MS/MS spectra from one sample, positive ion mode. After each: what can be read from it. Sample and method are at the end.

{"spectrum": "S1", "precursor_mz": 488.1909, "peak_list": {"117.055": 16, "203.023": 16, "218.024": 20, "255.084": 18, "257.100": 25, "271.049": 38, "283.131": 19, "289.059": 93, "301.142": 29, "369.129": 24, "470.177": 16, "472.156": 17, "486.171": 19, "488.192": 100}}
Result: Ion formula probably C23H31NNaO9+. A better scan would help confirm this. Elutes at 173 s.
Assigned peaks: 117.055 = C5H9O3+ | 255.084 = C10H16NaO6+ | 257.100 = C10H18NaO6+ | 283.131 = C16H20NaO3+ | 289.059 = C14H11NO6+• | 301.142 = C16H22NaO4+ | 488.192 = precursor

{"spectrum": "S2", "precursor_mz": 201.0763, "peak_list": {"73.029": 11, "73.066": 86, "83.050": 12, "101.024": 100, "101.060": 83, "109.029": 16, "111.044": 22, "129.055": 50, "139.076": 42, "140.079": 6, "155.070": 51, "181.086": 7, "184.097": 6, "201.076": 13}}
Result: Ion formula probably C9H13O5+. Elutes at 174 s.
Assigned peaks: 73.029 = C3H5O2+ | 73.066 = C4H9O+ | 83.050 = C5H7O+ | 101.024 = C4H5O3+ | 101.060 = C5H9O2+ | 109.029 = C6H5O2+ loss of C3H8O3 | 111.044 = C6H7O2+ loss of C3H6O3 | 129.055 = C6H9O3+ loss of C3H4O2 | 139.076 = C8H11O2+ loss of CH2O3 | 155.070 = C8H11O3+ loss of CH2O2 | 201.076 = precursor

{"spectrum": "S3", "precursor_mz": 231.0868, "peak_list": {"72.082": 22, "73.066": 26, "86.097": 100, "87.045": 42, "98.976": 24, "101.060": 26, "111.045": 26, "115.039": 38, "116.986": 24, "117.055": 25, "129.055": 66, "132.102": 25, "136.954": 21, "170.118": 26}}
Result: Low-mass fragments fit 129.055 C6H9O3+, 117.055 C5H9O3+, 115.039 C5H7O3+, 111.045 C6H7O2+, 101.060 C5H9O2+, 87.045 C4H7O2+. Elutes at 174 s.

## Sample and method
Source: Fusarium fujikuroi
MS platform: Q Exactive
Study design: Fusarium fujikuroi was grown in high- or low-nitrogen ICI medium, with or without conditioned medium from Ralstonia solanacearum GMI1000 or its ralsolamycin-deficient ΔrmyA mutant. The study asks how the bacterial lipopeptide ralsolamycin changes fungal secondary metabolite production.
Sample metadata: treatment: conditioned medium of R. solanacearum ΔrmyA mutant (no ralsolamycin); material: culture extract; medium: low-nitrogen ICI medium (6 mM NH4NO3)
Dataset: Fusarium
